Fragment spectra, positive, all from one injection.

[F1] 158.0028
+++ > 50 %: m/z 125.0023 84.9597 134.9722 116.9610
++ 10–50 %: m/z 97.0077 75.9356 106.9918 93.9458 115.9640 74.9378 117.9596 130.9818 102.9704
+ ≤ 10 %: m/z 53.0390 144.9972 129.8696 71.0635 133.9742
Reads as inorganic or metal-containing ion. A better scan would help confirm this. RT = 17 s

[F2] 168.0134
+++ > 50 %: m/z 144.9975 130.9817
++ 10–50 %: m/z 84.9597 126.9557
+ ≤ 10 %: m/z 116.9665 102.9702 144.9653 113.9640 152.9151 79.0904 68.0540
Reads as inorganic or metal-containing ion. RT = 23 s

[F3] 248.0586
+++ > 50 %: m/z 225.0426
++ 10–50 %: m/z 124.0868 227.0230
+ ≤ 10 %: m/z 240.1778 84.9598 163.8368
Reads as siloxane background ion. RT = 352 s

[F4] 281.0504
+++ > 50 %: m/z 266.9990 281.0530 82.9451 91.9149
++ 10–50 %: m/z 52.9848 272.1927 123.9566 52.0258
Reads as siloxane background ion. A better scan would help confirm this. RT = 406 s

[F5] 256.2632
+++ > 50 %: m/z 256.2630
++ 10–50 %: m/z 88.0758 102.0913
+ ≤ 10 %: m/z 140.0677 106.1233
Likely Palmitamide, CCCCCCCCCCCCCCCC(N)=O or a close isomer (C16H33NO, [M+H]+). RT = 458 s.
Candidates for C16H33NO [M+H]+, with the chance of each: Palmitamide, CCCCCCCCCCCCCCCC(N)=O: 41%; 4-Dodecylmorpholine, CCCCCCCCCCCCN1CCOCC1: 5%; none of these: 54%
Peak formulas, by exact mass: 88.0758 C4H10NO+; 102.0913 C5H12NO+; 256.2630 C16H34NO+ (precursor)

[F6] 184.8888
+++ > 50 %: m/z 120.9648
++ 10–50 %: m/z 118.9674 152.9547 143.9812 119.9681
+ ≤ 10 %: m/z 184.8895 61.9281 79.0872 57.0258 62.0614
Reads as inorganic or metal-containing ion. RT = 524 s

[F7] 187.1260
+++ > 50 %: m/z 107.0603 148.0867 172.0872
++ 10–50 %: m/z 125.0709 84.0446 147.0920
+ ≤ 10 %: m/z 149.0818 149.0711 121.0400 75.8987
The ion is C9H19N2S+. A better scan would help confirm this. Much of the strong signal is not assigned to this ion. RT = 705 s

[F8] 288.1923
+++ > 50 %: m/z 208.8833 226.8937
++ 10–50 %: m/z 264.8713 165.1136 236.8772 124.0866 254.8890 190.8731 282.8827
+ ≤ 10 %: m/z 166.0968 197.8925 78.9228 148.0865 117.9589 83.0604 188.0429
Reads as inorganic or metal-containing ion. RT = 713 s

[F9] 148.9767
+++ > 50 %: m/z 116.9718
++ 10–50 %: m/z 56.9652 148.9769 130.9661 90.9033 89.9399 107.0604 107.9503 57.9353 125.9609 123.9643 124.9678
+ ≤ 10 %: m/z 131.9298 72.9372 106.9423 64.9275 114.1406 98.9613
Reads as inorganic or metal-containing ion. RT = 717 s

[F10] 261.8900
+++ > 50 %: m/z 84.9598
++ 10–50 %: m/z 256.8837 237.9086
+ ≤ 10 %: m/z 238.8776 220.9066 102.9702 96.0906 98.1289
Reads as inorganic or metal-containing ion. RT = 720 s

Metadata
Species: Mus musculus
Acquired on: Q Exactive
This injection: treatment: MV; extract: methanol-water (1:1); method: C18 reverse phase, positive mode, Q Exactive; sleep: sleep deprivation; material: stool; time: necropsy; latitude and longitude as deposited: 42.06 N, 87.67 W; strain: C57BL/6N
Title: ONR Primary - Stool
Keywords: sleep, GNPS, ONR, Stool, Metabolomics
